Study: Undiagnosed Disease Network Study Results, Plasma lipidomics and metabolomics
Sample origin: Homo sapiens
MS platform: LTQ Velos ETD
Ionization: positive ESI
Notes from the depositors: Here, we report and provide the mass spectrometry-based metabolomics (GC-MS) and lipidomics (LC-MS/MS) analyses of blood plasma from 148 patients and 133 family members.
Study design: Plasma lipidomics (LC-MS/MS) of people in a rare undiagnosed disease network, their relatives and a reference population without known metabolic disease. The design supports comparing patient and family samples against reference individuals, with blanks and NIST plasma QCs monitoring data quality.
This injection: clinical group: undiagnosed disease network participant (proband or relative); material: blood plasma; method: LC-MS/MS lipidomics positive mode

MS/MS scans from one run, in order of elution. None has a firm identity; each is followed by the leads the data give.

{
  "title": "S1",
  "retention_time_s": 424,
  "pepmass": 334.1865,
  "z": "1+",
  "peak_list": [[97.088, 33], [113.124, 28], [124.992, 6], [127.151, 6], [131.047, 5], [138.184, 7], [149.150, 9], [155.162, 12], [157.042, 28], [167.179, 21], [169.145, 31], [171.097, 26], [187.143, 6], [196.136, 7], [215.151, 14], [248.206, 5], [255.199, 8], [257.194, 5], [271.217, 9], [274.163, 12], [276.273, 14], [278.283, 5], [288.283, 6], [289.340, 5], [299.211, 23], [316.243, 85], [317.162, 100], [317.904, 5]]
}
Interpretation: Tentative composition C15H28NO7+. A better scan would help confirm this.

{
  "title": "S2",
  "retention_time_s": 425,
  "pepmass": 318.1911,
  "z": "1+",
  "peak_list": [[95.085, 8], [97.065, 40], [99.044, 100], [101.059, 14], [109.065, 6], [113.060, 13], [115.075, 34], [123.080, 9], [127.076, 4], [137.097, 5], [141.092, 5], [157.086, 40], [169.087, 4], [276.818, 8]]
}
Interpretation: Ion C15H28NO6+, likely [M+NH4]+ of C15H24O6; structure open.
Possible structures for C15H24O6 [M+NH4]+ (probability): CC=COC1C(C2COC(C)(C)O2)OC2OC(C)(C)OC21, p=11% | other, p=89%
Peak formulas, by exact mass: 95.085 = C7H11+ | 97.065 = C6H9O+ | 99.044 = C5H7O2+ | 101.059 = C5H9O2+ | 109.065 = C7H9O+ | 113.060 = C6H9O2+ | 115.075 = C6H11O2+ | 123.080 = C8H11O+ | 127.076 = C7H11O2+ | 137.097 = C9H13O+ | 141.092 = C8H13O2+ | 157.086 = C8H13O3+

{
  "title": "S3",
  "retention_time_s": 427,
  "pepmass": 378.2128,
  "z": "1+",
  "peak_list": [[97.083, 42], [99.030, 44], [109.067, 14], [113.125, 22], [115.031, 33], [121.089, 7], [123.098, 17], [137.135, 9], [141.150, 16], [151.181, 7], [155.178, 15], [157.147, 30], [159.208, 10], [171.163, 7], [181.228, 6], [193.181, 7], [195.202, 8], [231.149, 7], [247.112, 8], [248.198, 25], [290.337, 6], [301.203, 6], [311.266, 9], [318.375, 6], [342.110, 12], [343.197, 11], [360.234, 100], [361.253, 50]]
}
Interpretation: Tentative composition C17H32NO8+. A better scan would help confirm this.

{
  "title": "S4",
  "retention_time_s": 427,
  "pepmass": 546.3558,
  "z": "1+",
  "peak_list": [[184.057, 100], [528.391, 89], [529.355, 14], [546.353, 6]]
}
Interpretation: The ion is C28H53NO7P+. A better scan would help confirm this.

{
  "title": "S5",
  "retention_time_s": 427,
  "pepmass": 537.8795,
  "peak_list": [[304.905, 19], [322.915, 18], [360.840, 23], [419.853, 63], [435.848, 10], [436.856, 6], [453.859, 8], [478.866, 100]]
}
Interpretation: Reads as inorganic or metal-containing ion.

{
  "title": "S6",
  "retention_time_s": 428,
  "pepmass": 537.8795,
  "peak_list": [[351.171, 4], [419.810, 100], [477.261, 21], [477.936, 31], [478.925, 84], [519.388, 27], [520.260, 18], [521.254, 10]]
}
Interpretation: Reads as inorganic or metal-containing ion. A better scan would help confirm this.

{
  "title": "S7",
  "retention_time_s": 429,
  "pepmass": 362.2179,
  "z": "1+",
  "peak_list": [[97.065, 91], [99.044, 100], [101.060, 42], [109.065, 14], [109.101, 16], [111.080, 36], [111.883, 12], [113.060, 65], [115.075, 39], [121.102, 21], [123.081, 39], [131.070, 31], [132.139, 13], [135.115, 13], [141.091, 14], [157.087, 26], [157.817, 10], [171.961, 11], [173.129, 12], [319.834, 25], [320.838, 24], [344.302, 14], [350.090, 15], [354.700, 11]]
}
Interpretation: Ion C17H32NO7+, likely [M+NH4]+ of C17H28O7; structure open.
Peak formulas, by exact mass: 97.065 = C6H9O+ | 99.044 = C5H7O2+ | 101.060 = C5H9O2+ | 109.065 = C7H9O+ | 109.101 = C8H13+ | 111.080 = C7H11O+ | 113.060 = C6H9O2+ | 115.075 = C6H11O2+ | 121.102 = C9H13+ | 123.081 = C8H11O+ | 131.070 = C6H11O3+ | 141.091 = C8H13O2+

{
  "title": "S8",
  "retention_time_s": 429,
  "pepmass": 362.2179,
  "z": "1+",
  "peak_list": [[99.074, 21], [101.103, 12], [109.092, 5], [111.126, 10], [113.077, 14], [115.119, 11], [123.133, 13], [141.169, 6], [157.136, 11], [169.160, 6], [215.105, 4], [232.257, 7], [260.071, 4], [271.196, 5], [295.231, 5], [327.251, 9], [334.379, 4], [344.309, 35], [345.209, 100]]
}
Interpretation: The ion is C17H32NO7+. A better scan would help confirm this.

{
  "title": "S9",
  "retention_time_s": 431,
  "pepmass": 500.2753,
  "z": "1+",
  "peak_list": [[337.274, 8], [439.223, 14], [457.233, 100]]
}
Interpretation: A weak lead: LPE 18:2, C23H44NO7P, [M+Na]+.
Peak formulas, by exact mass: 337.274 = C21H37O3+ | 439.223 = C21H37NaO6P+ (C2H7NO lost) | 457.233 = C21H39NaO7P+ (C2H5N lost)

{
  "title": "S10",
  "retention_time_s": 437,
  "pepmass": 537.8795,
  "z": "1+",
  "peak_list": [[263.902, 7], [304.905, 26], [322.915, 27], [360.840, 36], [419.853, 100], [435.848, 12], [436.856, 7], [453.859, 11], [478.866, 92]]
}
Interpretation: Reads as inorganic or metal-containing ion.

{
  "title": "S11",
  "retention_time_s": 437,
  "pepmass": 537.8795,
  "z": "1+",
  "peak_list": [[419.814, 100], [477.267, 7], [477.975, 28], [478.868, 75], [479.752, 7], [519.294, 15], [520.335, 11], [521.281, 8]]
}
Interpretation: Reads as inorganic or metal-containing ion.

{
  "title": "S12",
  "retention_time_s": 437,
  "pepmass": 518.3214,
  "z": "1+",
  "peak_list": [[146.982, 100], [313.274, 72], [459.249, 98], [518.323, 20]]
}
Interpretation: A weak lead: LPC 16:0, C24H50NO7P, [M+Na]+.
Peak formulas, by exact mass: 146.982 = C2H5NaO4P+ | 313.274 = C19H37O3+ | 459.249 = C21H41NaO7P+ (C3H9N lost) | 518.323 = C24H50NNaO7P+ (precursor)

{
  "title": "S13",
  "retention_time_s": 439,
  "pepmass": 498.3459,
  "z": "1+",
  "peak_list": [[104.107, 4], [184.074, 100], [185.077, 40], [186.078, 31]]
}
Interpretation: Tentative composition C24H51NO7P+. What was isolated is the M+2 isotope of that ion.

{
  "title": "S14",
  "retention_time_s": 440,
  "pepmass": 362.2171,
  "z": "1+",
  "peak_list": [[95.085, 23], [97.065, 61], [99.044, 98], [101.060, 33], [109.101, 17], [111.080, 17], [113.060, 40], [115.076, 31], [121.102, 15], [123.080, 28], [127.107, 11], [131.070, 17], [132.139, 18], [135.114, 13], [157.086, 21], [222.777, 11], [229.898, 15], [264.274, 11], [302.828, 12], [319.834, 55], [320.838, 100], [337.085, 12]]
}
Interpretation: Ion C17H32NO7+, likely [M+NH4]+ of C17H28O7; structure open. A better scan would help confirm this.
Peak formulas, by exact mass: 95.085 = C7H11+ | 97.065 = C6H9O+ | 99.044 = C5H7O2+ | 101.060 = C5H9O2+ | 109.101 = C8H13+ | 111.080 = C7H11O+ | 113.060 = C6H9O2+ | 115.076 = C6H11O2+ | 121.102 = C9H13+ | 123.080 = C8H11O+ | 131.070 = C6H11O3+ | 157.086 = C8H13O3+

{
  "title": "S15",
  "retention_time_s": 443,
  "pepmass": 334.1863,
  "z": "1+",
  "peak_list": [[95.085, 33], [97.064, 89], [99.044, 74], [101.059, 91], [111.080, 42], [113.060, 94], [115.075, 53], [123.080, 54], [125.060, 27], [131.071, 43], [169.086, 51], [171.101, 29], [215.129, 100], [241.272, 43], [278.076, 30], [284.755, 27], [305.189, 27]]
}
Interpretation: Ion C15H28NO7+, likely [M+NH4]+ of C15H24O7; structure open. A better scan would help confirm this.
Peak formulas, by exact mass: 95.085 = C7H11+ | 97.064 = C6H9O+ | 99.044 = C5H7O2+ | 101.059 = C5H9O2+ | 111.080 = C7H11O+ | 113.060 = C6H9O2+ | 115.075 = C6H11O2+ | 123.080 = C8H11O+ | 125.060 = C7H9O2+ | 131.071 = C6H11O3+ | 169.086 = C9H13O3+ | 171.101 = C9H15O3+ | 215.129 = C11H19O4+

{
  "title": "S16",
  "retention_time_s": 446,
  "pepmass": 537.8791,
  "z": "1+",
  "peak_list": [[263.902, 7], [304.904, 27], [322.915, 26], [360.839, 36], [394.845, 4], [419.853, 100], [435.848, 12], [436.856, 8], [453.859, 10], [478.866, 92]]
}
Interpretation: Reads as inorganic or metal-containing ion.

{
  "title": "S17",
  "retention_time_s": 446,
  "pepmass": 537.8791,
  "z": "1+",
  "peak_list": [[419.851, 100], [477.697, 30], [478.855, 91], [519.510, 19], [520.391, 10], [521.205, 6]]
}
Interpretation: Reads as inorganic or metal-containing ion. A better scan would help confirm this.

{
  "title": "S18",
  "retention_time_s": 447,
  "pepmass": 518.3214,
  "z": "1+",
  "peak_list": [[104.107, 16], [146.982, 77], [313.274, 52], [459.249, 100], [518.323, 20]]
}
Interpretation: A weak lead: LPC 16:0, C24H50NO7P, [M+Na]+.
Peak formulas, by exact mass: 104.107 = C5H14NO+ | 146.982 = C2H5NaO4P+ | 313.274 = C19H37O3+ | 459.249 = C21H41NaO7P+ (C3H9N lost) | 518.323 = C24H50NNaO7P+ (precursor)

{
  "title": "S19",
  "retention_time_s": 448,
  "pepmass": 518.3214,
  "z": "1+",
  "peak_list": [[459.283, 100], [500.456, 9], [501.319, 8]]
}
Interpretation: Tentative composition C24H50NNaO7P+. A better scan would help confirm this.
